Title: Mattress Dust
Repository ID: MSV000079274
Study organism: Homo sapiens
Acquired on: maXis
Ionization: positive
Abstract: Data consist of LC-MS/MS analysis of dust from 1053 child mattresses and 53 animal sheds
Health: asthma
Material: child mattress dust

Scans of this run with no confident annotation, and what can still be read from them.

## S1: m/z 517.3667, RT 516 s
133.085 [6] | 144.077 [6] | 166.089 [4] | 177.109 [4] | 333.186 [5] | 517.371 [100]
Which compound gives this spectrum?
[M+Na]+ of C26H54O8; a weak lead is Dodecylheptaglycol, CCCCCCCCCCCCOCCOCCOCCOCCOCCOCCOCCO or something close to it. Another ion of the same compound would help confirm this.

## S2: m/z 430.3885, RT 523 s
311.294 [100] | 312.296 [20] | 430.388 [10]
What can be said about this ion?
[M]+ of C25H52NO4; a weak lead is bis(2-hydroxyethyl)-methyl-(2-octadecanoyloxyethyl)azanium, CCCCCCCCCCCCCCCCCC(=O)OCC[N+](C)(CCO)CCO or something close to it.
Candidates, with the chance of each: bis(2-hydroxyethyl)-methyl-(2-octadecanoyloxyethyl)azanium, CCCCCCCCCCCCCCCCCC(=O)OCC[N+](C)(CCO)CCO as [M]+, p=0.62; 2-(2-prop-2-enoxyethoxy)ethyl octadecanoate, C=CCOCCOCCOC(=O)CCCCCCCCCCCCCCCCC as [M+NH4]+, p=0.04; 2-[2-[2-(methylamino)ethoxy]ethoxy]ethyl octadecanoate, CCCCCCCCCCCCCCCCCC(=O)OCCOCCOCCNC as [M+H]+, p=0.03; not listed, p=0.31

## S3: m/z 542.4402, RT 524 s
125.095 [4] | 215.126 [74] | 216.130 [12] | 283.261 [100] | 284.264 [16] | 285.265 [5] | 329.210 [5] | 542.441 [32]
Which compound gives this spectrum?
Fragment formulas: 283.261 C18H35O2+, 215.126 C11H19O4+. Best ion formula, uncertain: C31H60NO6+.
Candidates for C31H60NO6 [M]+, with the chance of each: CCCCCCCCCCCCCCCC(=O)OCC[N+](C)(C)CCOC(=O)CCCCCCCC(=O)O (in silico), p=0.15; not listed, p=0.85

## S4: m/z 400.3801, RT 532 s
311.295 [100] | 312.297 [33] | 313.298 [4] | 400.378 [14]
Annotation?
[M]+ of C24H50NO3; a weak lead is 2-hydroxyethyl-dimethyl-(2-octadecanoyloxyethyl)azanium, CCCCCCCCCCCCCCCCCC(=O)OCC[N+](C)(C)CCO or something close to it.
Candidates for C24H50NO3 [M]+, with the chance of each: 2-hydroxyethyl-dimethyl-(2-octadecanoyloxyethyl)azanium, CCCCCCCCCCCCCCCCCC(=O)OCC[N+](C)(C)CCO, p=0.59; not listed, p=0.41

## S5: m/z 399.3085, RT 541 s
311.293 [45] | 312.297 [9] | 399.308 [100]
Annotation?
[M+Na]+ of C21H44O5; a weak lead is 2-[2-[2-(2-tridecan-7-yloxyethoxy)ethoxy]ethoxy]ethanol, CCCCCCC(CCCCCC)OCCOCCOCCOCCO or something close to it. Likely class: Organooxygen compounds. Another ion of the same compound would help confirm this.

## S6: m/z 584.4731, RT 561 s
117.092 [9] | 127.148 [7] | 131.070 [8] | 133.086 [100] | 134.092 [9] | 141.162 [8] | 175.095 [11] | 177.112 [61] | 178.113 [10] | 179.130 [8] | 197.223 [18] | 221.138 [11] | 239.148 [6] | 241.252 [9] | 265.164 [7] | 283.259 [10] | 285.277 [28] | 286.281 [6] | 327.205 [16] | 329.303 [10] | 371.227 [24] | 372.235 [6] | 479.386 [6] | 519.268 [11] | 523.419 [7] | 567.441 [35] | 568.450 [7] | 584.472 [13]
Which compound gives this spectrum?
Fragment formulas: 567.441 C30H63O9+, 133.086 C6H13O3+. [M+NH4]+ of C30H62O9; a weak lead is CCCCCCCCCCCCCCOCCOCCOCCOCCOCCOCCOCCOCCO or something close to it. Likely class: Organooxygen compounds.
Candidates for C30H62O9 [M+NH4]+, with the chance of each: CCCCCCCCCCCCCCOCCOCCOCCOCCOCCOCCOCCOCCO, p=0.51; not listed, p=0.49

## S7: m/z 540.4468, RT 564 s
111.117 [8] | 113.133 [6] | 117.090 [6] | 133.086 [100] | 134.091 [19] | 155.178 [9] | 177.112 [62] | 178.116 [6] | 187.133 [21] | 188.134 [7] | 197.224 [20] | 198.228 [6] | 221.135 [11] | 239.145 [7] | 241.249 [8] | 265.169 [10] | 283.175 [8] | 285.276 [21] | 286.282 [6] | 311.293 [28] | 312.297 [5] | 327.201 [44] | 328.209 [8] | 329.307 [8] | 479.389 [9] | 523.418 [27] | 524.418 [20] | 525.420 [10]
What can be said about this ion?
Best ion formula, uncertain: C28H62NO8+. Likely class: Organooxygen compounds. A better scan would help confirm this.

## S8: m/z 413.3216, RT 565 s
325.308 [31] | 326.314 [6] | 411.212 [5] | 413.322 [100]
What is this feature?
[M+Na]+ of C22H46O5; a weak lead is 2-[2-[2-(2-tetradecoxyethoxy)ethoxy]ethoxy]ethanol, CCCCCCCCCCCCCCOCCOCCOCCOCCO or something close to it. Another ion of the same compound would help confirm this.

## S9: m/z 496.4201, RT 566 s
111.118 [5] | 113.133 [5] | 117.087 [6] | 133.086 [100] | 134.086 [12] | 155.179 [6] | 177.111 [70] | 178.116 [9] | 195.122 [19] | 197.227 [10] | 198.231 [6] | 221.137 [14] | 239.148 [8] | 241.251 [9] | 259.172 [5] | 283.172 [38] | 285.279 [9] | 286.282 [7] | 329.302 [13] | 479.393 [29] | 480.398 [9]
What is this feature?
Likely formula C26H54O7 ([M+NH4]+, ion C26H58NO7+). Likely class: Organooxygen compounds. A better scan would help confirm this.
Candidates for C26H54O7 [M+NH4]+, with the chance of each: 3,6,9,12,15,18-Hexaoxadotriacontan-1-ol, CCCCCCCCCCCCCCOCCOCCOCCOCCOCCOCCO, p=0.35; CCCCCCCCCCCCC(C)OCCOCCOCCOCCOCCOCCO (in silico), p=0.06; not listed, p=0.59

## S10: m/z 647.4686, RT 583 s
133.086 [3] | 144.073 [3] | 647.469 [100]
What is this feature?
The ion is C33H68NaO10+. Another ion of the same compound would help confirm this.

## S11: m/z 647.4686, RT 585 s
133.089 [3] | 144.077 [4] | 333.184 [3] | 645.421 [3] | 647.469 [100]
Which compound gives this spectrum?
The ion is C33H68NaO10+. Another ion of the same compound would help confirm this.

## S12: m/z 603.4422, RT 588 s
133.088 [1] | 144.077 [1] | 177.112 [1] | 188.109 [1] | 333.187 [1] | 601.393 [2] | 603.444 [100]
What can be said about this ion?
Best ion formula, uncertain: C31H64NaO9+. A better scan would help confirm this.

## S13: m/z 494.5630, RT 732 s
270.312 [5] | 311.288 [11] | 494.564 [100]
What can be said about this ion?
The ion is C34H72N+. A better scan would help confirm this.

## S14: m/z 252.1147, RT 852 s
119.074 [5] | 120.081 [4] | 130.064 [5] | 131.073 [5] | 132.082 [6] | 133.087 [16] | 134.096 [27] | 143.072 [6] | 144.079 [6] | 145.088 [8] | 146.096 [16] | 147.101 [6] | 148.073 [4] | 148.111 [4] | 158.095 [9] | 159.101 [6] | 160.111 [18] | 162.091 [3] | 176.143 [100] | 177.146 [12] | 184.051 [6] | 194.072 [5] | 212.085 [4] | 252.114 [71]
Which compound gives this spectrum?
Tentative formulas, best first: C14H19ClNO+, score 0.32.

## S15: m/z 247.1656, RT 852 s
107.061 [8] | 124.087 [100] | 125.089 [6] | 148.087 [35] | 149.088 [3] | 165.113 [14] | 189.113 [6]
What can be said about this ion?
Fragment formulas: 189.113 C10H13N4+, 165.113 C8H13N4+, 148.087 C8H10N3+, 124.087 C6H10N3+, 107.061 C6H7N2+. Best ion formula, uncertain: C12H19N6+.

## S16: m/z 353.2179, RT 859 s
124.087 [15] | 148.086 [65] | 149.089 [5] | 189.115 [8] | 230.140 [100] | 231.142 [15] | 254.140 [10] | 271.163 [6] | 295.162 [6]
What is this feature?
Tentative formulas, best first: C17H29N4O4+, score 0.21.
